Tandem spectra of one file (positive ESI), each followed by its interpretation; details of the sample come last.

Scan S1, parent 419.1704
55.019 = 9 (C3H3O+)
73.029 = 10 (C3H5O2+)
79.055 = 6 (C6H7+)
107.050 = 12 (C7H7O+)
123.044 = 10 (C7H7O2+)
129.070 = 6 (C10H9+)
131.086 = 9 (C10H11+)
144.057 = 6
145.065 = 7 (C10H9O+)
159.081 = 10 (C11H11O+)
167.071 = 47 (C9H11O3+)
177.055 = 8 (C10H9O3+)
181.050 = 19 (C9H9O4+)
183.065 = 10 (C9H11O4+)
187.076 = 11 (C12H11O2+)
191.071 = 13 (C11H11O3+)
205.086 = 10 (C12H13O3+)
208.053 = 7
209.081 = 21 (C11H13O4+)
217.087 = 11 (C13H13O3+)
249.112 = 49 (C14H17O4+)
269.081 = 7 (C16H13O4+)
287.055 = 100 (C15H11O6+)
315.086 = 26 (C17H15O6+)
330.110 = 39 (C18H18O6+•)
369.133 = 10 (C21H21O6+ loss of CH6O2)
383.149 = 9 (C22H23O6+ loss of 2 H2O)
401.160 = 23 (C22H25O7+ loss of H2O)
Assignment: [M+H]+ of C22H26O8; a weak lead is syringaresinol, COc1cc(C2OCC3C(c4cc(OC)c(O)c(OC)c4)OCC23)cc(OC)c1O or something close to it. (p = 0.68). Collision energy 27.5.
Structure candidates, most likely first: syringaresinol, COc1cc(C2OCC3C(c4cc(OC)c(O)c(OC)c4)OCC23)cc(OC)c1O as [M+H]+: 25% | COc1cc(C2OC(c3cc(OC)c(O)c(OC)c3)C(CO)C2CO)cc(OC)c1O as [M+H-H2O]+: 3% | something else: 72%

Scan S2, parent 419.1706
55.019 = 21 (C3H3O+)
79.055 = 13 (C6H7+)
81.034 = 14 (C5H5O+)
85.029 = 12 (C4H5O2+)
107.050 = 23 (C7H7O+)
123.044 = 13 (C7H7O2+)
131.086 = 14 (C10H11+)
153.128 = 16 (C10H17O+)
159.081 = 19 (C11H11O+)
165.055 = 15 (C9H9O3+)
167.071 = 100 (C9H11O3+)
168.074 = 17
173.060 = 15 (C11H9O2+)
177.055 = 22 (C10H9O3+)
181.050 = 52 (C9H9O4+)
183.066 = 15 (C9H11O4+)
187.075 = 12 (C12H11O2+)
191.071 = 42 (C11H11O3+)
205.086 = 13 (C12H13O3+)
209.081 = 42 (C11H13O4+)
217.086 = 12 (C13H13O3+)
219.102 = 13 (C13H15O3+)
249.113 = 77 (C14H17O4+)
287.055 = 70 (C15H11O6+)
315.086 = 15 (C17H15O6+)
330.111 = 21 (C18H18O6+•)
369.134 = 24 (C21H21O6+ loss of CH6O2)
401.160 = 42 (C22H25O7+ loss of H2O)
Assignment: [M+H]+ of C22H26O8; a weak lead is syringaresinol, COc1cc(C2OCC3C(c4cc(OC)c(O)c(OC)c4)OCC23)cc(OC)c1O or something close to it. (p = 0.68). Collision energy 27.5.
Structure candidates, most likely first: syringaresinol, COc1cc(C2OCC3C(c4cc(OC)c(O)c(OC)c4)OCC23)cc(OC)c1O as [M+H]+: 26% | COc1cc(C2OC(c3cc(OC)c(O)c(OC)c3)C(CO)C2CO)cc(OC)c1O as [M+H-H2O]+: 3% | something else: 71%

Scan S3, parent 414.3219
55.055 = 3
67.055 = 9 (C5H7+)
69.071 = 4
71.087 = 11 (C5H11+)
79.055 = 11 (C6H7+)
81.071 = 11 (C6H9+)
91.055 = 7 (C7H7+)
93.070 = 13 (C7H9+)
95.050 = 3
95.086 = 8 (C7H11+)
99.081 = 7 (C6H11O+)
105.070 = 7 (C8H9+)
107.086 = 8 (C8H11+)
109.101 = 4 (C8H13+)
119.086 = 10 (C9H11+)
121.102 = 8 (C9H13+)
133.101 = 4
135.044 = 4 (C8H7O2+)
135.117 = 10 (C10H15+)
151.112 = 5 (C10H15O+)
161.133 = 4
179.143 = 31 (C12H19O+)
277.217 = 21
351.253 = 100 (C21H35O4+ loss of C2H9NO)
393.105 = 3
Assignment: C23H44NO5+; most likely C23H40O5 as [M+NH4]+. No structure assigned. (p = 0.86). Collision energy 27.5.

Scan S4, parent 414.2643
70.066 = 33 (C4H8N+)
81.071 = 5 (C6H9+)
91.055 = 6 (C7H7+)
93.071 = 7 (C7H9+)
96.082 = 4 (C6H10N+)
100.076 = 9 (C5H10NO+)
105.070 = 10 (C8H9+)
107.086 = 7 (C8H11+)
109.065 = 5 (C7H9O+)
114.055 = 4 (C5H8NO2+)
119.086 = 13 (C9H11+)
128.071 = 13 (C6H10NO2+)
131.086 = 7 (C10H11+)
133.101 = 6 (C10H13+)
142.078 = 5 (C11H10+•)
143.086 = 8 (C11H11+)
145.101 = 14 (C11H13+)
147.117 = 5 (C11H15+)
156.094 = 4 (C12H12+•)
157.101 = 12 (C12H13+)
168.102 = 26 (C9H14NO2+)
171.117 = 6 (C13H15+)
178.086 = 5 (C10H12NO2+)
194.119 = 5
197.133 = 4 (C15H17+)
221.154 = 14 (C14H21O2+)
370.275 = 5 (C24H36NO2+ loss of CO2)
414.264 = 100 (C25H36NO4+ (precursor))
Assignment: C25H36NO4+; most likely C25H35NO4 as [M+H]+. No structure assigned. (p = 0.75). Collision energy 27.5.

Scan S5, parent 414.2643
70.066 = 36 (C4H8N+)
91.055 = 7 (C7H7+)
93.071 = 7 (C7H9+)
96.081 = 4 (C6H10N+)
100.076 = 10 (C5H10NO+)
105.070 = 13 (C8H9+)
107.086 = 7 (C8H11+)
109.065 = 5 (C7H9O+)
119.086 = 16 (C9H11+)
128.071 = 11 (C6H10NO2+)
131.086 = 8 (C10H11+)
133.101 = 5 (C10H13+)
143.086 = 7 (C11H11+)
145.101 = 13 (C11H13+)
147.117 = 4 (C11H15+)
148.112 = 5 (C10H14N+)
157.101 = 10 (C12H13+)
159.117 = 4 (C12H15+)
162.128 = 5 (C11H16N+)
165.091 = 5 (C10H13O2+)
168.102 = 27 (C9H14NO2+)
171.117 = 5 (C13H15+)
178.087 = 6 (C10H12NO2+)
194.119 = 5 (C11H16NO2+)
197.133 = 4 (C15H17+)
221.154 = 17 (C14H21O2+)
370.274 = 6 (C24H36NO2+ loss of CO2)
414.264 = 100 (C25H36NO4+ (precursor))
Assignment: C25H36NO4+; most likely C25H35NO4 as [M+H]+. No structure assigned. (p = 0.75). Collision energy 27.5.

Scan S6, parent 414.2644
70.066 = 34 (C4H8N+)
81.071 = 4 (C6H9+)
91.055 = 6 (C7H7+)
93.071 = 7 (C7H9+)
96.081 = 5 (C6H10N+)
100.076 = 8 (C5H10NO+)
105.070 = 11 (C8H9+)
107.086 = 8 (C8H11+)
109.065 = 5 (C7H9O+)
119.086 = 15 (C9H11+)
120.081 = 4 (C8H10N+)
128.071 = 15 (C6H10NO2+)
131.086 = 8 (C10H11+)
133.101 = 7 (C10H13+)
142.078 = 5 (C11H10+•)
143.086 = 8 (C11H11+)
145.101 = 13 (C11H13+)
147.117 = 4 (C11H15+)
157.101 = 11 (C12H13+)
168.102 = 27 (C9H14NO2+)
171.117 = 6 (C13H15+)
178.087 = 5 (C10H12NO2+)
194.119 = 5 (C11H16NO2+)
197.133 = 5 (C15H17+)
215.143 = 4 (C15H19O+)
221.154 = 15 (C14H21O2+)
370.274 = 7 (C24H36NO2+ loss of CO2)
414.264 = 100 (C25H36NO4+ (precursor))
Assignment: C25H36NO4+; most likely C25H35NO4 as [M+H]+. No structure assigned. (p = 0.75). Collision energy 27.5.

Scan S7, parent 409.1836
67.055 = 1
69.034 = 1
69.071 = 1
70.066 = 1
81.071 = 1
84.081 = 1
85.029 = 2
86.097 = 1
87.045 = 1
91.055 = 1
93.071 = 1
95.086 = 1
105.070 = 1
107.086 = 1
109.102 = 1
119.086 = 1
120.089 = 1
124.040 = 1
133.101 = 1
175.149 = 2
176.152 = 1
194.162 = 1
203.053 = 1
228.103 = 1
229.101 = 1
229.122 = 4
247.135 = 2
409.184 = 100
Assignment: Fragments with one fitting formula: 133.101 C10H13+, 124.040 C6H6NO2+, 119.086 C9H11+, 109.102 C8H13+, 107.086 C8H11+, 105.070 C8H9+, 95.086 C7H11+, 93.071 C7H9+, 91.055 C7H7+, 87.045 C4H7O2+, 86.097 C5H12N+, 84.081 C5H10N+, 81.071 C6H9+, 69.034 C4H5O+. Commonly read as 91.055 (benzyl or tropylium), 86.097 (leucine or isoleucine immonium), 84.081 (lysine or pipecolate immonium), though other structures fit. No formula scored well. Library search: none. Collision energy 27.5.

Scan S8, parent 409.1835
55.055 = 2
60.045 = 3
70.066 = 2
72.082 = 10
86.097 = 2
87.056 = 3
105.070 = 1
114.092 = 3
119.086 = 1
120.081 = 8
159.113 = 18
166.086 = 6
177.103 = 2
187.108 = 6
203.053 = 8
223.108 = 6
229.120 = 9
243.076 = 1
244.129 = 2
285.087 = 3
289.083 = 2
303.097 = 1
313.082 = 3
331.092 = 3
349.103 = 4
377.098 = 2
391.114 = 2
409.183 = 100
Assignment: Neutral losses: C6H12O6 to 229.120. Fragments with one fitting formula: 159.113 C7H15N2O2+, 120.081 C8H10N+, 119.086 C9H11+, 114.092 C6H12NO+, 105.070 C8H9+, 87.056 C3H7N2O+, 70.066 C4H8N+. Commonly read as 120.081 (phenylalanine immonium), though other structures fit. No formula scored well. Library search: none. Collision energy 27.5.

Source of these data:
Organism listed for the study: Zanthoxylum armatum
Instrument: Q Exactive
Dataset: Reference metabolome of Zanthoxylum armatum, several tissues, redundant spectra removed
